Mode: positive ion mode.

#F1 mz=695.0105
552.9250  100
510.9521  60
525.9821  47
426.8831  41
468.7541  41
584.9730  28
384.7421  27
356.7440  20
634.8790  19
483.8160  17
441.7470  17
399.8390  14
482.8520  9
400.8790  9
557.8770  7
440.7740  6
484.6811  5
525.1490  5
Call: Reads as inorganic or metal-containing ion. Retention time: 2254 s.

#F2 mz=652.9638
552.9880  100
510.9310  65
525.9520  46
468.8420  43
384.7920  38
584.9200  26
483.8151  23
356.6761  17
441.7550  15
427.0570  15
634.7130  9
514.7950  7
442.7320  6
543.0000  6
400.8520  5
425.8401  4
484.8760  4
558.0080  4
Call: Reads as inorganic or metal-containing ion. Retention time: 2254 s.

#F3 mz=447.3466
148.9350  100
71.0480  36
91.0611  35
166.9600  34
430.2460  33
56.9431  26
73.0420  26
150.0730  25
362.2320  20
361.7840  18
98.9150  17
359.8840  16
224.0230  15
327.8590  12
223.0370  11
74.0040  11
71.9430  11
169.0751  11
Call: Ion formula probably C28H47O4+. Much of the strong signal is not assigned to this ion. Retention time: 2253 s.

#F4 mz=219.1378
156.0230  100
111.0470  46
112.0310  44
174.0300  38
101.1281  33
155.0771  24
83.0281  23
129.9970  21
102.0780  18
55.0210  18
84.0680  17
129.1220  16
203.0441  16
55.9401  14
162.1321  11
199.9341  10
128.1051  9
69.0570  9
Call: Ion formula probably C14H19O2+. Much of the strong signal is not assigned to this ion. Retention time: 2254 s.

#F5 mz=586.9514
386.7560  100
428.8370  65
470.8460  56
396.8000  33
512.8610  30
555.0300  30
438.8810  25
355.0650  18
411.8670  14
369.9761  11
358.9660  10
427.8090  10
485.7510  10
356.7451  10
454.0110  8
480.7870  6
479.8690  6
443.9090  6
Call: Reads as inorganic or metal-containing ion. Retention time: 2253 s.

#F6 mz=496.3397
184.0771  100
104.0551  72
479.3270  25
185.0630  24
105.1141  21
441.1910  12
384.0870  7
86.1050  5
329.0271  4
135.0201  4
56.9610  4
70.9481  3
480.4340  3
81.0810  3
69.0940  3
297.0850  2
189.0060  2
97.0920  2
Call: Ion formula probably C24H51NO7P+. Much of the strong signal is not assigned to this ion. Retention time: 2254 s.

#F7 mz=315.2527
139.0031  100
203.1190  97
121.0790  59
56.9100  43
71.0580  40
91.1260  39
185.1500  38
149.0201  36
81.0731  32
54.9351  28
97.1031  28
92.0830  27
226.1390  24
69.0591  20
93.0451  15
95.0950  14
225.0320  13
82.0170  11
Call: Ion formula probably C18H35O4+. Much of the strong signal is not assigned to this ion. Retention time: 2254 s.

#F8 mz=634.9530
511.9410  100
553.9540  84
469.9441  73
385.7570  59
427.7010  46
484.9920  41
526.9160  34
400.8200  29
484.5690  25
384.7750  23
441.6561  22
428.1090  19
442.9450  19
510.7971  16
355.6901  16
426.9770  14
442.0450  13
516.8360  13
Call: Reads as inorganic or metal-containing ion. Retention time: 2254 s.

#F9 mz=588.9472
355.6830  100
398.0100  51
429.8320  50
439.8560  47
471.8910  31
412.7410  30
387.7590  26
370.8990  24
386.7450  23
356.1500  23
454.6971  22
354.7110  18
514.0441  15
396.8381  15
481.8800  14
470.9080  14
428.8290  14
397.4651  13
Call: Reads as inorganic or metal-containing ion. Retention time: 2255 s.

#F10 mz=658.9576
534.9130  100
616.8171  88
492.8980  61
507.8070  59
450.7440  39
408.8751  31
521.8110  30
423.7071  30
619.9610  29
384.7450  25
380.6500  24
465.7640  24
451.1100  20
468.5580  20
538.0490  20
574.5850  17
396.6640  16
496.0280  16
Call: Reads as inorganic or metal-containing ion. Retention time: 2254 s.

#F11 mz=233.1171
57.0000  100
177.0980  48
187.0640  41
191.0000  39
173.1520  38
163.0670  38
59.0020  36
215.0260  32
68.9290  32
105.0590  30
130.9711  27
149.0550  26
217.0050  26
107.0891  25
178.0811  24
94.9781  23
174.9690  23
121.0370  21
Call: Ion formula probably C14H17O3+. The call may need more than this one scan. Much of the strong signal is not assigned to this ion. Retention time: 2255 s.

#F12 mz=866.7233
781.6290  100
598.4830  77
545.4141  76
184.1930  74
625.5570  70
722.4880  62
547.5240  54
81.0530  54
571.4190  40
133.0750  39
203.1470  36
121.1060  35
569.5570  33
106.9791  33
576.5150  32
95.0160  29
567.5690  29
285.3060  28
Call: Ion formula C55H96NO6+; adduct and structure open. Much of the strong signal is not assigned to this ion. Retention time: 2254 s.

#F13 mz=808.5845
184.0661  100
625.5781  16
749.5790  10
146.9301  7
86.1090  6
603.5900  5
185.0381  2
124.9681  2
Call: Ion formula probably C46H83NO8P+. Retention time: 2254 s.

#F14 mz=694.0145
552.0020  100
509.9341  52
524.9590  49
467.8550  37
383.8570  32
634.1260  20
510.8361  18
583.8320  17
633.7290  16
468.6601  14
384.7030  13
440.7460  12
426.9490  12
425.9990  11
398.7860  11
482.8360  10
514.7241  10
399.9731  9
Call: Reads as inorganic or metal-containing ion. Retention time: 2252 s.

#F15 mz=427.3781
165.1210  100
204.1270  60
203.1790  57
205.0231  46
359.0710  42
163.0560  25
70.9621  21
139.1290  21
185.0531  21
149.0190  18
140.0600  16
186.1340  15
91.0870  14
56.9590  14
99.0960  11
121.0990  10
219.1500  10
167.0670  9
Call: Ion formula probably C26H51O4+. Much of the strong signal is not assigned to this ion. Retention time: 2252 s.

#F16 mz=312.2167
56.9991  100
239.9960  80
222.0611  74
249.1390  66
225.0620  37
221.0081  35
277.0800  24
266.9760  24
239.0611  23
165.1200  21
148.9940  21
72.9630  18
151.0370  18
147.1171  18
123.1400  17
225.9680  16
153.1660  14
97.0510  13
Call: Ion formula probably C17H30NO4+. Much of the strong signal is not assigned to this ion. Retention time: 2254 s.

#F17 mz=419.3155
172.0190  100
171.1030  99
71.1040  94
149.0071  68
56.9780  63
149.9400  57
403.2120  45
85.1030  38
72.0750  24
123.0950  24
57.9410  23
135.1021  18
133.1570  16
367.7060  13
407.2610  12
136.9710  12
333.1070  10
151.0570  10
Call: Ion formula probably C26H43O4+. Much of the strong signal is not assigned to this ion. Retention time: 2252 s.

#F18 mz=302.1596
99.0441  100 "C5H7O2+"
213.0921  14
102.1190  12
56.8931  9
163.1080  8
141.0541  7 "C7H9O3+ (C7H15NO3 lost)"
133.0650  5 "C9H9O+ (C5H15NO5 lost)"
202.2020  4
81.0180  4 "CH5O4+"
267.1831  3
126.9970  3
284.1330  3
256.0171  3
95.1090  3
283.7440  3
66.9981  2
71.0851  2
74.0100  2
Call: Ion formula probably C14H24NO6+. Retention time: 2254 s.

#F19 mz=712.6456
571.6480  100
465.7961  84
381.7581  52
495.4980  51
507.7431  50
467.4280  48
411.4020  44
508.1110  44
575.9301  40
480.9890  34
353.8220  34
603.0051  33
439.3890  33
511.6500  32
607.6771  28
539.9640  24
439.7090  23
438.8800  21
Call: Ion formula probably C43H86NO6+. Much of the strong signal is not assigned to this ion. Retention time: 2252 s.

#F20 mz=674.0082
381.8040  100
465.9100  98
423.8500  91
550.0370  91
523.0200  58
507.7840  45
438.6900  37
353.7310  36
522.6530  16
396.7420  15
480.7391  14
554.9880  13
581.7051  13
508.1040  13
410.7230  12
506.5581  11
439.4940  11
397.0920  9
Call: Reads as inorganic or metal-containing ion. Retention time: 2254 s.

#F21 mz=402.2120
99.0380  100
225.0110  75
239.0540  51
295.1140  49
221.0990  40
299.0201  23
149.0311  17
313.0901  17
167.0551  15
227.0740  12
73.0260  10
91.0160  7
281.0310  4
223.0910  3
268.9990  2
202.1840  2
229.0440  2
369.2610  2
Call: Reads as siloxane background ion. This scan alone may not settle the call. Retention time: 2254 s.

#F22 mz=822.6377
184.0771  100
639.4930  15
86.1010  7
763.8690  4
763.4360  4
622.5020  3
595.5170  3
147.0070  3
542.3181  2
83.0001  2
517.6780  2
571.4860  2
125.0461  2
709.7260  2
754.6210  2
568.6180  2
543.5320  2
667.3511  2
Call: Ion formula probably C48H89NO7P+. Retention time: 2252 s.

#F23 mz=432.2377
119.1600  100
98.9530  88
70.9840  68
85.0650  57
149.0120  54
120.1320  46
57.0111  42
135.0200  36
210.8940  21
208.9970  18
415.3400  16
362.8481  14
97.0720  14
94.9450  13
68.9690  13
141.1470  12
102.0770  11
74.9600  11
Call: Ion formula probably C24H34NO6+. This scan alone may not settle the call. Much of the strong signal is not assigned to this ion. Retention time: 2253 s.

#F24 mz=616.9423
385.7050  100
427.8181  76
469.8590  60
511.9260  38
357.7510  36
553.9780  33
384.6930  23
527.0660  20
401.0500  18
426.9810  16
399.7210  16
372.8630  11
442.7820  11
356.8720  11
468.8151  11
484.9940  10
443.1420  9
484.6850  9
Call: Reads as inorganic or metal-containing ion. Retention time: 2252 s.

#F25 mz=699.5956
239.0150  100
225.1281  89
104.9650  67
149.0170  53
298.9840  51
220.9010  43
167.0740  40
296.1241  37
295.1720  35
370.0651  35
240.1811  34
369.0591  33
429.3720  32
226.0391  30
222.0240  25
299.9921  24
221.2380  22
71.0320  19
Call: No formula scored well. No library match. Retention time: 2253 s.

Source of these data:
Species: Homo sapiens
Mass spectrometer: Orbitrap Eclipse
Method: MS/MS in quadrupole linear ion trap
Material: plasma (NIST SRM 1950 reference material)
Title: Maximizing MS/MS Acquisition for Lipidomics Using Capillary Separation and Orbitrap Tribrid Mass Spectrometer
